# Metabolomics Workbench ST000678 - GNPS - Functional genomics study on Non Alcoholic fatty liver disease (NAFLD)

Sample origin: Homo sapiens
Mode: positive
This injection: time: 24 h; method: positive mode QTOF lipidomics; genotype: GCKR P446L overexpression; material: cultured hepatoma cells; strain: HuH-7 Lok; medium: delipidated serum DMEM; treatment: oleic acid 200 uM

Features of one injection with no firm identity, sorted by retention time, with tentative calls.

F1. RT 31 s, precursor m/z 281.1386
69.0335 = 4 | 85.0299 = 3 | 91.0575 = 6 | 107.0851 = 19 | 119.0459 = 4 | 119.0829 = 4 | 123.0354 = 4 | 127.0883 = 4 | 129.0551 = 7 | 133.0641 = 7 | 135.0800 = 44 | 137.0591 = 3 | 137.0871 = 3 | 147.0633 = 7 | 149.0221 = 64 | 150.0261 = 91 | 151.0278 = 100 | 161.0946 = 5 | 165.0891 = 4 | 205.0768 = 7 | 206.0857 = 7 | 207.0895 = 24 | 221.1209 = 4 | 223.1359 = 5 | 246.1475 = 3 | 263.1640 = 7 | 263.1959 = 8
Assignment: Neutral losses: C6H10O4 to 135.0800. Low-mass fragments fit 129.0551 C6H9O3+, 107.0851 C8H11+.

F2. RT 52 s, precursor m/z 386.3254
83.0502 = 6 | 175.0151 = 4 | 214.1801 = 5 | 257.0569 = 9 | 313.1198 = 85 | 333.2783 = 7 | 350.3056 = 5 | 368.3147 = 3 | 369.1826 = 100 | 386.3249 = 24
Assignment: Ion formula probably C22H44NO4+. This ion alone may not settle the call. Much of the strong signal is not assigned to this ion.

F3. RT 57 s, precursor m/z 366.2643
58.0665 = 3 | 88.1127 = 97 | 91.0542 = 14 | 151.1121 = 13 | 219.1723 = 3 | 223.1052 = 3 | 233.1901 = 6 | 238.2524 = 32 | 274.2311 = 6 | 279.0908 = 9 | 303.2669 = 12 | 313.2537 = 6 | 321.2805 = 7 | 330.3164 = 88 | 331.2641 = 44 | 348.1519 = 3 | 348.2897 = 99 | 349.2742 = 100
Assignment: Ion formula probably C21H36NO4+. A better scan would help confirm this.

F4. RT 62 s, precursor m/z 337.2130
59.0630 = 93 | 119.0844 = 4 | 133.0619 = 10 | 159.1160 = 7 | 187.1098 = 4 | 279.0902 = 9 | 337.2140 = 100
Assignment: Ion formula probably C18H34KO3+. This ion alone may not settle the call.

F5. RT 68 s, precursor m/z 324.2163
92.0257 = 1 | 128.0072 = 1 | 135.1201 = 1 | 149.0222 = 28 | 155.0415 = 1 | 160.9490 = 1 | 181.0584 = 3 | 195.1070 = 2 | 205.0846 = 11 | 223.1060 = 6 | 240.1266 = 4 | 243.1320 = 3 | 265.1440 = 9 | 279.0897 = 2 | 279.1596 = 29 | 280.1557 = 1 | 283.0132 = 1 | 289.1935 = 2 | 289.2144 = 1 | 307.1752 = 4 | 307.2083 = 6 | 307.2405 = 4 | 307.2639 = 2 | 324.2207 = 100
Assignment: Neutral losses: C2H7N to 279.1596, C3H9N to 265.1440. Formula candidates: C18H30NO4+ (35% of fragment height).

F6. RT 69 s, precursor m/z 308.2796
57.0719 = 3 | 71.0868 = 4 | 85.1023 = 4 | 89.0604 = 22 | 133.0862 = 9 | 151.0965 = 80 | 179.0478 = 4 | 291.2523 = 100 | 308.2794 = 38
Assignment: Ion formula probably C16H38NO4+.
Fragment ions: 308.2794 C16H38NO4+ (precursor); 291.2523 C16H35O4+ loss of NH3; 151.0965 C6H15O4+
Structure candidates for C16H34O4 [M+NH4]+, most likely first: 2-[2-(2-decoxyethoxy)ethoxy]ethanol, CCCCCCCCCCOCCOCCOCCO 0.20; 2-[2-[2-(3-methylnonoxy)ethoxy]ethoxy]ethanol, CCCCCCC(C)CCOCCOCCOCCO 0.04; 2-[2-[2-(8-methylnonoxy)ethoxy]ethoxy]ethanol, CC(C)CCCCCCCOCCOCCOCCO 0.04; 2-[2-[2-(2-methylnonoxy)ethoxy]ethoxy]ethanol, CCCCCCCC(C)COCCOCCOCCO 0.03; something else 0.69

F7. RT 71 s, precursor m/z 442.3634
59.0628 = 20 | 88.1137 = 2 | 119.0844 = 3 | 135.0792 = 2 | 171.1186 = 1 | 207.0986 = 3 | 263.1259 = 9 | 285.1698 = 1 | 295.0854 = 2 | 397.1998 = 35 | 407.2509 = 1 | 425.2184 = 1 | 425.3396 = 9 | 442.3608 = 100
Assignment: Ion formula probably C22H50NO7+. What was isolated is the M+2 isotope of that ion.

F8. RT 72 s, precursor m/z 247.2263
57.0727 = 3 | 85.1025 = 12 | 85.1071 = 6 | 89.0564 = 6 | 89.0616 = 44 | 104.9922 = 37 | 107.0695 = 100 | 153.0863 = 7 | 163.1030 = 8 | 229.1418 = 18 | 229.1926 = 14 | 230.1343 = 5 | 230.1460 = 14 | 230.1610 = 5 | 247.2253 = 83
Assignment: Ion formula probably C14H31O3+.
